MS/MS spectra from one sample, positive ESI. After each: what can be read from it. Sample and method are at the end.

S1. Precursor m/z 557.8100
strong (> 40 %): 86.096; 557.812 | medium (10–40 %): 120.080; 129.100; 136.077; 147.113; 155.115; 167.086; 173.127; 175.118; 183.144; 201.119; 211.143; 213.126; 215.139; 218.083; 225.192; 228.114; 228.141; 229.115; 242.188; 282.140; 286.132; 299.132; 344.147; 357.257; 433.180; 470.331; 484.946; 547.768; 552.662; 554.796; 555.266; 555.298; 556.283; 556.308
Low-mass fragments fit 120.080 C8H10N+, 86.096 C5H12N+. Possible markers: 120.080 (phenylalanine immonium), 86.096 (leucine or isoleucine immonium). tR 3.4 min.

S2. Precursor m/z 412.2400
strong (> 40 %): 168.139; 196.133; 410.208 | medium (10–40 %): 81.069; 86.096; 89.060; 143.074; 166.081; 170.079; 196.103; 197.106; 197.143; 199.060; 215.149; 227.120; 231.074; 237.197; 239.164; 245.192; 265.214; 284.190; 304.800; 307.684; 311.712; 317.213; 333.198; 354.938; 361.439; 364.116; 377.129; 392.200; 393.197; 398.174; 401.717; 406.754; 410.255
Low-mass fragments fit 89.060 C4H9O2+, 86.096 C5H12N+. Possible markers: 89.060 (polyethylene glycol unit), 86.096 (leucine or isoleucine immonium). tR 3.5 min.

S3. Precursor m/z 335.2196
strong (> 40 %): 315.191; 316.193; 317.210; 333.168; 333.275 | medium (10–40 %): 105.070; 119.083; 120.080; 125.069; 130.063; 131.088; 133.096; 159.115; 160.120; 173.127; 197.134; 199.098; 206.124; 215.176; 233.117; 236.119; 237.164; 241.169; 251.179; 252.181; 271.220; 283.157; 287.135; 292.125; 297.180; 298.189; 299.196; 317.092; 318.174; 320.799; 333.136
Mass differences fit 2 H2O to 299.196. Low-mass fragments fit 120.080 C8H10N+. tR 3.5 min.

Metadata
Sample origin: Mus musculus
Mass spectrometer: maXis
Preparation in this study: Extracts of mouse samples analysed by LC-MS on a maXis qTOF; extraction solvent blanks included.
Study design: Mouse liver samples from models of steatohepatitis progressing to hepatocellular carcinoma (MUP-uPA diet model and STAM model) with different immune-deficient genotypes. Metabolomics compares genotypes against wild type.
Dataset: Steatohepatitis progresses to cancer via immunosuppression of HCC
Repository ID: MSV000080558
